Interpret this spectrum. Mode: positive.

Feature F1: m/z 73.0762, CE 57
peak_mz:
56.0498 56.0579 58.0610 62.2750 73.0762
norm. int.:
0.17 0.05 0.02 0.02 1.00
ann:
[C3H6N+ (loss of NH3)] - - - [precursor]
Annotation: Ion C3H9N2+, likely [M+H]+ of C3H8N2; structure open. Estimated probability 0.98. Elutes at 390 s.

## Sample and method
Species named by the depositors: Eggerthella lenta
Instrument: Thermo Q Exactive HF hybrid Orbitrap
This injection: arg group: R; chromatography: HILIC; ACQUITY UPLC BEH Amide (150 x 2.1mm,1.7um); time: 56; sample: R_c_TP4i_3; time point: TP4
Project: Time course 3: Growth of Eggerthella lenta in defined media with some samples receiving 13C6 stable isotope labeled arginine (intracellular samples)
